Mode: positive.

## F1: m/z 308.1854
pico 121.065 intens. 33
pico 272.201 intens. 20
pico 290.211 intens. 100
Ion formula probably C17H26NO4+. This ion alone may not settle the call. Much of the strong signal is not assigned to this ion. Retention time: 3.7 min.

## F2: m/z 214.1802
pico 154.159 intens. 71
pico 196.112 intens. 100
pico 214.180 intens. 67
Ion formula probably C12H24NO2+. Retention time: 3.1 min.

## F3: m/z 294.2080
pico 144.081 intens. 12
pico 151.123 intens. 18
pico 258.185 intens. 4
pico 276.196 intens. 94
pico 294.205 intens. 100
No formula scored well. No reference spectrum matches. Retention time: 3.7 min.

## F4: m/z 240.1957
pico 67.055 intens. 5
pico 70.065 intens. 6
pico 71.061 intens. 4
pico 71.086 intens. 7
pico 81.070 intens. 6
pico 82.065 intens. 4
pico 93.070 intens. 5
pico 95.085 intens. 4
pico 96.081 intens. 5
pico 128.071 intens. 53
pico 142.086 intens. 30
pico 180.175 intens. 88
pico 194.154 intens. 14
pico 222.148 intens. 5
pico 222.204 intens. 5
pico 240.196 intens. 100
Likely formula C14H25NO2 ([M+H]+, ion C14H26NO2+). Retention time: 4.0 min.
Fragment ions: m/z 240.196 C14H26NO2+ (precursor); m/z 194.154 C12H20NO+ loss of C2H6O; m/z 180.175 C12H22N+ loss of C2H4O2; m/z 142.086 C7H12NO2+ loss of C7H14; m/z 128.071 C6H10NO2+; m/z 96.081 C6H10N+; m/z 95.085 C7H11+; m/z 93.070 C7H9+; m/z 82.065 C5H8N+; m/z 81.070 C6H9+; m/z 71.086 C5H11+; m/z 70.065 C4H8N+; m/z 67.055 C5H7+

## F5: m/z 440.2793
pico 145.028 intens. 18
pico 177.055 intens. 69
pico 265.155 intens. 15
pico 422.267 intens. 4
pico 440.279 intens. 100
Ion formula probably C27H38NO4+. Retention time: 3.8 min.
Fragment ions: m/z 440.279 C27H38NO4+ (precursor); m/z 177.055 C10H9O3+; m/z 145.028 C9H5O2+

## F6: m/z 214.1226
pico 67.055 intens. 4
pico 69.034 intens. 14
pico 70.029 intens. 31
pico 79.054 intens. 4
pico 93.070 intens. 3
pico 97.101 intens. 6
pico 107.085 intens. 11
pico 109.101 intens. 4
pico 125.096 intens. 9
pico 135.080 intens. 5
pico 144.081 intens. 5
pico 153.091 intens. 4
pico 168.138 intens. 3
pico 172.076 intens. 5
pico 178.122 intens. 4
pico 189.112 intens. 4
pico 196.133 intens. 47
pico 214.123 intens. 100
Likely formula C14H15NO ([M+H]+, ion C14H16NO+). Retention time: 4.1 min.
Fragment ions: m/z 214.123 C14H16NO+ (precursor); m/z 172.076 C11H10NO+ loss of C3H6; m/z 144.081 C10H10N+ loss of C4H6O; m/z 135.080 C9H11O+ loss of C5H5N; m/z 125.096 C8H13O+ loss of C6H3N; m/z 109.101 C8H13+; m/z 107.085 C8H11+; m/z 93.070 C7H9+; m/z 79.054 C6H7+; m/z 70.029 C3H4NO+; m/z 69.034 C4H5O+; m/z 67.055 C5H7+

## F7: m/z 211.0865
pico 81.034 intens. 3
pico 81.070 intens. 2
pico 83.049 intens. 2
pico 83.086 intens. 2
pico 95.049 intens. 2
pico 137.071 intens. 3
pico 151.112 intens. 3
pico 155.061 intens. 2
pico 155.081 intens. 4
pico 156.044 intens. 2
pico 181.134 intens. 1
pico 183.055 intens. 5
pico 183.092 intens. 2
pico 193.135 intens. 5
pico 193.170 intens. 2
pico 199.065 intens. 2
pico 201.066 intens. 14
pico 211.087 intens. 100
Ion formula probably C13H11N2O+. Possibly formed in the source. Retention time: 3.4 min.

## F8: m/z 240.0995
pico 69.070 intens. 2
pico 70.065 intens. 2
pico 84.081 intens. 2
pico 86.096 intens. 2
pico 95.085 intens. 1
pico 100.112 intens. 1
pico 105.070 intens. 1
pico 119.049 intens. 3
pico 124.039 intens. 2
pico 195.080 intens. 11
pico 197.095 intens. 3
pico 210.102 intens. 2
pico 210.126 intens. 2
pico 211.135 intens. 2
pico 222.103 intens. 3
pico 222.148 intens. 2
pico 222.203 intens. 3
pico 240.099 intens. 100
Ion formula C13H15NNaO2+; adduct and structure open. This ion alone may not settle the call. Retention time: 3.6 min.

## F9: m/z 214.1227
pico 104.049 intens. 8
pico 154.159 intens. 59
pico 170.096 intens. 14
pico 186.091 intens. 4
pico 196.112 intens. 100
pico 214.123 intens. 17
Likely formula C14H15NO ([M+H]+, ion C14H16NO+). Retention time: 3.1 min.
Fragment ions: m/z 214.123 C14H16NO+ (precursor); m/z 196.112 C14H14N+ loss of H2O; m/z 186.091 C12H12NO+ loss of C2H4; m/z 170.096 C12H12N+ loss of C2H4O; m/z 104.049 C7H6N+

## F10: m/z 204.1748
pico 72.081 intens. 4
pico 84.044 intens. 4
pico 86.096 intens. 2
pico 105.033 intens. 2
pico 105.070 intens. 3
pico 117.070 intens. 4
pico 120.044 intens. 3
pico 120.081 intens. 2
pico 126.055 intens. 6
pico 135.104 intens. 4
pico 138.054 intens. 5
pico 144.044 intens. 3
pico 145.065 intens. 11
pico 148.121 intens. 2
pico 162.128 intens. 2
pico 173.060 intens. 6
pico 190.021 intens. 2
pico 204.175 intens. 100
Ion formula probably C14H22N+. This ion alone may not settle the call. Retention time: 3.9 min.

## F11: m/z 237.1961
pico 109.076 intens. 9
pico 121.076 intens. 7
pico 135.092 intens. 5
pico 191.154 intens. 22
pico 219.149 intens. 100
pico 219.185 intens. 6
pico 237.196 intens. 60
Precursor loses C2H6O to 191.154. By mass alone: 135.092 C8H11N2+, 121.076 C7H9N2+, 109.076 C6H9N2+. No formula scored well. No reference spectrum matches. Retention time: 4.0 min.

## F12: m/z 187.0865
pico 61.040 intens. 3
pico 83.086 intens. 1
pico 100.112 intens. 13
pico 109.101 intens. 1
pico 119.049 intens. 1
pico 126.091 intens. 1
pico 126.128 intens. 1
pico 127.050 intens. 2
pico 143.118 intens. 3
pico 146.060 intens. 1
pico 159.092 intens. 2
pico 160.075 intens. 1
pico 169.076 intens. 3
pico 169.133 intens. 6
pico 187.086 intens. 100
Ion formula C11H11N2O+; adduct and structure open. This ion alone may not settle the call. Retention time: 3.3 min.

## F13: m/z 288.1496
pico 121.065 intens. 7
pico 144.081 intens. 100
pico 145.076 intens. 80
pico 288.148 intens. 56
Tentative formulas, best first: C19H18N3+ (score 0.68, explains 78%). The first would be C19H17N3 as [M+H]+. If C19H18N3+: peaks explained: 145.076 C9H9N2+, 144.081 C10H10N+. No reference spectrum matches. Retention time: 3.8 min.

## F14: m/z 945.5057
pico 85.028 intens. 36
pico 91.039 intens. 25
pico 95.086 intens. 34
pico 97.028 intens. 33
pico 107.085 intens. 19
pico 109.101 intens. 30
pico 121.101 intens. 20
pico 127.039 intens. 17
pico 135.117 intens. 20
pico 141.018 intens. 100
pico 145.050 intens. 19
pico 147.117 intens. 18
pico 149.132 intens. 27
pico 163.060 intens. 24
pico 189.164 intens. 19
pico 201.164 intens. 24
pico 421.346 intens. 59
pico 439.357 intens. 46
Likely formula C47H76O19 ([M+H]+, ion C47H77O19+). Retention time: 3.9 min.
Chance of each structure for C47H76O19 [M+H]+: Kudzusaponin SA2, CC1(C)CC2C3=CCC4C5(C)CCC(OC6OC(C(=O)O)C(O)C(O)C6OC6OC(CO)C(O)C(O)C6O)C(C)(CO)C5CCC4(C)C3(C)CCC2(C)C(OC2OCC(O)C(O)C2O)C1O (15%); other (85%)
Fragment ions: m/z 439.357 C30H47O2+; m/z 421.346 C30H45O+; m/z 201.164 C15H21+; m/z 189.164 C14H21+; m/z 163.060 C6H11O5+; m/z 149.132 C11H17+; m/z 147.117 C11H15+; m/z 145.050 C6H9O4+; m/z 141.018 C6H5O4+; m/z 135.117 C10H15+; m/z 127.039 C6H7O3+; m/z 109.101 C8H13+; m/z 107.085 C8H11+; m/z 97.028 C5H5O2+; m/z 95.086 C7H11+; m/z 91.039 C3H7O3+; m/z 85.028 C4H5O2+

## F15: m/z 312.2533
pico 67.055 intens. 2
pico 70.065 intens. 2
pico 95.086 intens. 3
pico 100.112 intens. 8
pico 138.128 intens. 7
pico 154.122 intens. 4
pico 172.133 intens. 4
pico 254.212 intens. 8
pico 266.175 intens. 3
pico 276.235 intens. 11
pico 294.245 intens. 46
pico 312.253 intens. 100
Ion formula C18H34NO3+; adduct and structure open. Retention time: 3.7 min.

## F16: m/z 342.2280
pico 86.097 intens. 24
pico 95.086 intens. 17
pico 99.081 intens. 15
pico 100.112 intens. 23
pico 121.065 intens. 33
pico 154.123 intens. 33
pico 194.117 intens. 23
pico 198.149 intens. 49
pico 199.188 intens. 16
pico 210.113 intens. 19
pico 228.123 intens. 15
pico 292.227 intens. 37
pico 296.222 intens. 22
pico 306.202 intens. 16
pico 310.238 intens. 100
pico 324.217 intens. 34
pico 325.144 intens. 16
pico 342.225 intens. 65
Ion formula probably C18H32NO5+. Retention time: 3.7 min.
Fragment ions: m/z 342.225 C18H32NO5+ (precursor); m/z 324.217 C18H30NO4+ loss of H2O; m/z 296.222 C17H30NO3+ loss of CH2O2; m/z 228.123 C11H18NO4+; m/z 210.113 C11H16NO3+; m/z 198.149 C11H20NO2+; m/z 194.117 C11H16NO2+; m/z 154.123 C9H16NO+; m/z 121.065 C8H9O+; m/z 100.112 C6H14N+; m/z 99.081 C6H11O+; m/z 95.086 C7H11+; m/z 86.097 C5H12N+

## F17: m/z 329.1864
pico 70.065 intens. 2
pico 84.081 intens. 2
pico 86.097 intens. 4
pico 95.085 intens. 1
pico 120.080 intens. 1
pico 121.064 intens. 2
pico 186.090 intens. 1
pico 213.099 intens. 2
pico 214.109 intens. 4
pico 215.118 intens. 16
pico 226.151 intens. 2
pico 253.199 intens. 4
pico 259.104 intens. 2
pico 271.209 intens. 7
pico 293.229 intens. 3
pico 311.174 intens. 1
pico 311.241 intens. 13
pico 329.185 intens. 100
Likely formula C19H24N2O3 ([M+H]+, ion C19H25N2O3+). Retention time: 3.3 min.

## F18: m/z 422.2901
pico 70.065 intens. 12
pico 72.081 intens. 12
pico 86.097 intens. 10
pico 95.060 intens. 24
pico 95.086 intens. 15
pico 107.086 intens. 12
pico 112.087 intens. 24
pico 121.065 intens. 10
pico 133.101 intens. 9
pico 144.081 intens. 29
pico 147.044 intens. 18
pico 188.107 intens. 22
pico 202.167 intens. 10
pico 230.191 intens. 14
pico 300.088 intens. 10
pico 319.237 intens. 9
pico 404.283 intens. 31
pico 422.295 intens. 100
By mass alone: 144.081 C10H10N+, 133.101 C10H13+, 121.065 C8H9O+, 112.087 C5H10N3+, 107.086 C8H11+, 95.086 C7H11+, 95.060 C5H7N2+, 86.097 C5H12N+, 72.081 C4H10N+, 70.065 C4H8N+. Commonly read as 86.097 (leucine or isoleucine immonium), 70.065 (proline immonium), though other structures fit. No formula scored well. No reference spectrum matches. Retention time: 3.5 min.

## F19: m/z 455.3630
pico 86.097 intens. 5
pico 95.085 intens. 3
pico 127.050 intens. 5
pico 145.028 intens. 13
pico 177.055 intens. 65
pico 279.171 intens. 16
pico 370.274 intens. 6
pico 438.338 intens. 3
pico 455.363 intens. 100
By mass alone: 127.050 C5H7N2O2+, 86.097 C5H12N+. No formula scored well. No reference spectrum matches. Retention time: 4.0 min.

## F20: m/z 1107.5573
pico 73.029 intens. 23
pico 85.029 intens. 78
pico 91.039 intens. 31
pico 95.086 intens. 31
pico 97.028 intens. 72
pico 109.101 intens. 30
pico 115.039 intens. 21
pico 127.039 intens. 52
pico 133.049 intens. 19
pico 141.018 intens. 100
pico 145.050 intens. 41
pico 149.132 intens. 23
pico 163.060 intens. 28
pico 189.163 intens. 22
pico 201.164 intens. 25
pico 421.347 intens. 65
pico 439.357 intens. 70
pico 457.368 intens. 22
[M+H]+ of C53H86O24; a weak lead is CC1(C)CC2C3=CCC4C5(C)CCC(OC6OC(C(=O)O)C(O)C(O)C6OC6OC(CO)C(O)C(O)C6OC6OC(CO)C(O)C(O)C6O)C(C)(CO)C5CCC4(C)C3(C)CCC2(C)C(OC2OCC(O)C(O)C2O)C1O or something close to it. Likely class: Prenol lipids. Retention time: 3.6 min.
Chance of each structure for C53H86O24 [M+H]+: Soyasaponin A2, CC1(C)CC2C3=CCC4C5(C)CCC(OC6OC(C(=O)O)C(O)C(O)C6OC6OC(CO)C(O)C(O)C6O)C(C)(CO)C5CCC4(C)C3(C)CCC2(C)C(OC2OCC(O)C(OC3OC(CO)C(O)C(O)C3O)C2O)C1O (30%); CC1(C)CC2C3=CCC4C5(C)CCC(OC6OC(C(=O)O)C(O)C(O)C6OC6OC(CO)C(O)C(O)C6O)C(C)(CO)C5CCC4(C)C3(C)CCC2(C)C(OC2OCC(O)C(O)C2OC2OC(CO)C(O)C(O)C2O)C1O (12%); CC1(C)CC2C3=CCC4C5(C)CCC(OC6OC(C(=O)O)C(O)C(O)C6OC6OC(CO)C(O)C(O)C6OC6OC(CO)C(O)C(O)C6O)C(C)(CO)C5CCC4(C)C3(C)CCC2(C)C(OC2OCC(O)C(O)C2O)C1O (6%); CC1(C)CC(O)C2(CO)C(O)CC3(C)C(=CCC4C5(C)CCC(OC6OC(C(=O)O)C(O)C(OC7OCC(O)C(O)C7OC7OC(CO)C(O)C(O)C7O)C6OC6OC(CO)C(O)C(O)C6O)C(C)(C)C5CCC43C)C2C1 (6%); other (46%)
Fragment ions: m/z 457.368 C30H49O3+; m/z 439.357 C30H47O2+; m/z 421.347 C30H45O+; m/z 201.164 C15H21+; m/z 189.163 C14H21+; m/z 163.060 C6H11O5+; m/z 149.132 C11H17+; m/z 145.050 C6H9O4+; m/z 141.018 C6H5O4+; m/z 133.049 C5H9O4+; m/z 127.039 C6H7O3+; m/z 115.039 C5H7O3+; m/z 109.101 C8H13+; m/z 97.028 C5H5O2+; m/z 95.086 C7H11+; m/z 91.039 C3H7O3+; m/z 85.029 C4H5O2+; m/z 73.029 C3H5O2+

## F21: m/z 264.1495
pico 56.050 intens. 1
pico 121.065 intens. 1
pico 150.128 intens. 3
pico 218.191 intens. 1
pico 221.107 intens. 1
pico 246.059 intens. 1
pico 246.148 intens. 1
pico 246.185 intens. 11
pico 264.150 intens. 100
By mass alone: 150.128 C10H16N+, 56.050 C3H6N+. No formula scored well. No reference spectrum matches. Retention time: 3.5 min.

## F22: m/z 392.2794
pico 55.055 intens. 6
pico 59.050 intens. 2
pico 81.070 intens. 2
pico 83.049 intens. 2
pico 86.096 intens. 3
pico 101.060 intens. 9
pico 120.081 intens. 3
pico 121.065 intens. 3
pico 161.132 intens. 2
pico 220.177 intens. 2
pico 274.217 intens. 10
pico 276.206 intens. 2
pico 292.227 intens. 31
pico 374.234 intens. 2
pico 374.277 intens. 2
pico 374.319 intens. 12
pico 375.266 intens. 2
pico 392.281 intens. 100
Likely formula C23H37NO4 ([M+H]+, ion C23H38NO4+). Retention time: 4.1 min.
Fragment ions: m/z 392.281 C23H38NO4+ (precursor); m/z 292.227 C18H30NO2+; m/z 274.217 C18H28NO+; m/z 161.132 C12H17+; m/z 121.065 C8H9O+; m/z 120.081 C8H10N+; m/z 101.060 C5H9O2+; m/z 86.096 C5H12N+; m/z 83.049 C5H7O+; m/z 81.070 C6H9+; m/z 59.050 C3H7O+; m/z 55.055 C4H7+

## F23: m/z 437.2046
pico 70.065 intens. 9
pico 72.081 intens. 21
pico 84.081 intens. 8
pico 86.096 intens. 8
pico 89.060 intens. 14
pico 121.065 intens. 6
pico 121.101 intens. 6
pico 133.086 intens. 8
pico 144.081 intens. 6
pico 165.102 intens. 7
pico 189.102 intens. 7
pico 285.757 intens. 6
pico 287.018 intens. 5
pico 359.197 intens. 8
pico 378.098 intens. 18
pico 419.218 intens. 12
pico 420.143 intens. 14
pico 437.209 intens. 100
By mass alone: 165.102 C9H13N2O+, 144.081 C10H10N+, 133.086 C6H13O3+, 121.065 C8H9O+, 89.060 C4H9O2+, 86.096 C5H12N+, 84.081 C5H10N+, 72.081 C4H10N+, 70.065 C4H8N+. Commonly read as 133.086 (polyethylene glycol unit), 89.060 (polyethylene glycol unit), 86.096 (leucine or isoleucine immonium), though other structures fit. No formula scored well. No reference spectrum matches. Retention time: 3.4 min.

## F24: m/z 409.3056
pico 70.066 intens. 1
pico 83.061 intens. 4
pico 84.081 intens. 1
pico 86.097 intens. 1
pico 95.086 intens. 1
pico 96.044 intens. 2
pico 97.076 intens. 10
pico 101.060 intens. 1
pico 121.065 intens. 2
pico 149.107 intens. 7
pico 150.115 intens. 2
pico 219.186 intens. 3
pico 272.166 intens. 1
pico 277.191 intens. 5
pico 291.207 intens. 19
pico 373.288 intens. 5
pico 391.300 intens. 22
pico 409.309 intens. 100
Ion formula probably C23H41N2O4+. Retention time: 4.1 min.
Chance of each structure for C23H40N2O4 [M+H]+: 1-(4-nitrophenyl)-2-(tetradecylamino)propane-1,3-diol, CCCCCCCCCCCCCCNC(CO)C(O)c1ccc([N+](=O)[O-])cc1 (32%); other (68%)
Fragment ions: m/z 409.309 C23H41N2O4+ (precursor); m/z 291.207 C17H27N2O2+; m/z 277.191 C16H25N2O2+; m/z 219.186 C14H23N2+; m/z 149.107 C9H13N2+; m/z 121.065 C8H9O+; m/z 101.060 C5H9O2+; m/z 97.076 C5H9N2+; m/z 96.044 C5H6NO+; m/z 95.086 C7H11+; m/z 86.097 C5H12N+; m/z 84.081 C5H10N+; m/z 83.061 C4H7N2+; m/z 70.066 C4H8N+

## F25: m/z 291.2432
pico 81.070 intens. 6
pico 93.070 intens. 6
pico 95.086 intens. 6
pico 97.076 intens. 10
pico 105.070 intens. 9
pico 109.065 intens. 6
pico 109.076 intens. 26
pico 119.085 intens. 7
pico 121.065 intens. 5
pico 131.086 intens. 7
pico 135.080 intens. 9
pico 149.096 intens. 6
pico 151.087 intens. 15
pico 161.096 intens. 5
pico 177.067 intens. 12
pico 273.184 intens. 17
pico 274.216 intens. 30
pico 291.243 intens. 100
Ion formula probably C18H31N2O+. This ion alone may not settle the call. Retention time: 3.6 min.
Fragment ions: m/z 291.243 C18H31N2O+ (precursor); m/z 274.216 C18H28NO+ loss of NH3; m/z 161.096 C11H13O+; m/z 151.087 C8H11N2O+; m/z 149.096 C10H13O+; m/z 135.080 C9H11O+; m/z 131.086 C10H11+; m/z 121.065 C8H9O+; m/z 119.085 C9H11+; m/z 109.076 C6H9N2+; m/z 109.065 C7H9O+; m/z 105.070 C8H9+; m/z 97.076 C5H9N2+; m/z 95.086 C7H11+; m/z 93.070 C7H9+; m/z 81.070 C6H9+

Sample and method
Source given for the study: environmental samples
Instrument: Q Exactive
Preparation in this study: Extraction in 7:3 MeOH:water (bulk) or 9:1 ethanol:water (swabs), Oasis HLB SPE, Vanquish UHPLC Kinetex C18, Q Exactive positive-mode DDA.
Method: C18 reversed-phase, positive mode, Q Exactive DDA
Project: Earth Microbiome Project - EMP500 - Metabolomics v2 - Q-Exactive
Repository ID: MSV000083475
